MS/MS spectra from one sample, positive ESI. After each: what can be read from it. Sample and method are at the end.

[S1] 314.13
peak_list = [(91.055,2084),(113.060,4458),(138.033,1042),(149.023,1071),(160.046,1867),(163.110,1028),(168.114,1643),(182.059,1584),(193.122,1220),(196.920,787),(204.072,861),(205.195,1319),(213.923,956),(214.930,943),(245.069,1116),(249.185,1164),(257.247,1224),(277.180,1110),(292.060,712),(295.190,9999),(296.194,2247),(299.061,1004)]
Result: Fragments with one fitting formula: 113.060 C6H9O2+, 91.055 C7H7+. Commonly read as 91.055 (benzyl or tropylium), though other structures fit. Observed at 6.9 min.

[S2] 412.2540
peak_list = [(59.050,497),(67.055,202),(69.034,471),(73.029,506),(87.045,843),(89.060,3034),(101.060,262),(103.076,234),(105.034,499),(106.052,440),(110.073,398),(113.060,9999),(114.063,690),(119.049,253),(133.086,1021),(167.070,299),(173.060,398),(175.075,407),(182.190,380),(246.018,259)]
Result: Fragments with one fitting formula: 113.060 C6H9O2+, 89.060 C4H9O2+, 87.045 C4H7O2+, 73.029 C3H5O2+. Commonly read as 89.060 (polyethylene glycol unit), though other structures fit. Observed at 6.9 min.

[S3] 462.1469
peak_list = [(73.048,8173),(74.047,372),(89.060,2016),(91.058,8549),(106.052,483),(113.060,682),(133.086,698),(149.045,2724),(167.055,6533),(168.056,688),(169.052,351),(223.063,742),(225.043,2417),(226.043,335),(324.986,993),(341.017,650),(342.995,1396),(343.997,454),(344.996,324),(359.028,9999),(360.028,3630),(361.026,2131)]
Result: Likely siloxane background ion. Estimated probability 0.95. Observed at 7.0 min.

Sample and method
Organism or sample type: Theonella swinhoei
Acquired on: Q Exactive
Study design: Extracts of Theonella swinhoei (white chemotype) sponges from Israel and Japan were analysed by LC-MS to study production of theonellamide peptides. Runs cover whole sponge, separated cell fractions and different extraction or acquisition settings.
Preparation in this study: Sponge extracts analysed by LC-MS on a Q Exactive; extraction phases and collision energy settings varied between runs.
Project: Theonella swinhoei (white chemotype)
